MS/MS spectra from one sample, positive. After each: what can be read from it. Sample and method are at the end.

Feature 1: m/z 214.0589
70.065 100 <C4H8N+>
72.081 90 <C4H10N+>
84.081 46 <C5H10N+>
86.096 15 <C5H12N+>
110.071 51 <C5H8N3+>
116.070 49 <C5H10NO2+ (CH3KN2O lost)>
122.071 11 <C6H8N3+ (H5KO3 lost)>
123.091 21
153.102 14
156.077 10 <C6H10N3O2+ (H3KO lost)>
Annotation: Best ion formula, uncertain: C6H13KN3O3+. Likely class: Carboxylic acids and derivatives. Estimated probability 0.54. Retention 0.3 min.
Possible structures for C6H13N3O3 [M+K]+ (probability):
- 0.36 Citrulline, NC(=O)NCCCC(N)C(=O)O
- 0.64 something else

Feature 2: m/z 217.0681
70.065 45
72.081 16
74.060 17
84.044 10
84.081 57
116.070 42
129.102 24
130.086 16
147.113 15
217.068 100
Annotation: By mass alone: 84.044 C4H6NO+, 74.060 C3H8NO+, 70.065 C4H8N+. Retention 0.3 min.

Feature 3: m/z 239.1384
55.055 11 <C4H7+>
72.081 18 <C4H10N+>
84.081 77 <C5H10N+>
86.096 14 <C5H12N+>
101.060 22 <C5H9O2+>
110.060 21 <C6H8NO+>
130.086 33
140.034 100 <C6H6NO3+ (C6H13N lost)>
202.071 12
239.136 17 <C12H19N2O3+ (precursor)>
Annotation: Best ion formula, uncertain: C12H19N2O3+. Estimated probability 0.59. Retention 0.3 min.

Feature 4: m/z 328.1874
70.065 35 <C4H8N+>
72.081 14 <C4H10N+>
84.081 100 <C5H10N+>
86.096 12 <C5H12N+>
110.071 30 <C5H8N3+>
116.070 14 <C5H10NO2+>
130.086 51
156.077 14 <C6H10N3O2+>
244.064 11
328.187 20 <C15H26N3O5+ (precursor)>
Annotation: Best ion formula, uncertain: C15H26N3O5+. Estimated probability 0.59. Retention 0.3 min.

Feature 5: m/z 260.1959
70.065 8 <C4H8N+>
84.081 100 <C5H10N+>
86.096 44 <C5H12N+>
129.102 31
130.050 11 <C5H8NO3+>
130.086 34
147.076 15 <C5H11N2O3+>
147.113 31 <C6H15N2O2+>
243.170 7 <C12H23N2O3+ (NH3 lost)>
260.196 17 <C12H26N3O3+ (precursor)>
Annotation: C12H26N3O3+; most likely C12H25N3O3 as [M+H]+. No structure assigned. Estimated probability 0.95. Retention 0.3 min.
Possible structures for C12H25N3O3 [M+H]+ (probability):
- 0.20 isoleucyl-lysine, CCC(C)C(N)C(=O)NC(CCCCN)C(=O)O
- 0.12 leucyllysine, CC(C)CC(N)C(=O)NC(CCCCN)C(=O)O
- 0.68 something else

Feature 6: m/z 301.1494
70.065 100 <C4H8N+>
72.081 43 <C4H10N+>
84.081 70 <C5H10N+>
97.028 28 <C5H5O2+>
116.070 44 <C5H10NO2+>
122.071 20 <C6H8N3+>
129.102 18
243.170 48
285.144 19
301.150 78 <C12H21N4O5+ (precursor)>
Annotation: Best ion formula, uncertain: C12H21N4O5+. This ion alone may not settle the call. Estimated probability 0.63. Retention 0.3 min.

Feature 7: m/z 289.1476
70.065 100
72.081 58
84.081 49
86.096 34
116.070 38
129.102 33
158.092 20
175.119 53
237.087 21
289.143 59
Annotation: By mass alone: 116.070 C5H10NO2+, 86.096 C5H12N+, 84.081 C5H10N+, 72.081 C4H10N+, 70.065 C4H8N+. Retention 0.3 min.

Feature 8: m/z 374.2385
70.065 28 <C4H8N+>
72.081 21 <C4H10N+>
84.081 100 <C5H10N+>
86.096 55 <C5H12N+>
129.102 71
130.086 56
147.113 63 <C6H15N2O2+>
200.139 19 <C9H18N3O2+>
201.123 24 <C9H17N2O3+>
374.239 21 <C16H32N5O5+ (precursor)>
Annotation: Tentatively asparagylleucyllysine, CC(C)CC(NC(=O)C(N)CC(N)=O)C(=O)NC(CCCCN)C(=O)O or a related isomer (C16H31N5O5, [M+H]+). Estimated probability 0.51. Retention 0.3 min.
Possible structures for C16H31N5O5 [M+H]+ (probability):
- 0.21 asparagylleucyllysine, CC(C)CC(NC(=O)C(N)CC(N)=O)C(=O)NC(CCCCN)C(=O)O
- 0.07 asparagylisoleucyllysine, CCC(C)C(NC(=O)C(N)CC(N)=O)C(=O)NC(CCCCN)C(=O)O
- 0.72 something else

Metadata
Sample origin: Mus musculus
Mass spectrometer: Q Exactive
Material: feces
Method: C18 UHPLC, Q Exactive, positive mode
Strain: C57BL/6N
Project: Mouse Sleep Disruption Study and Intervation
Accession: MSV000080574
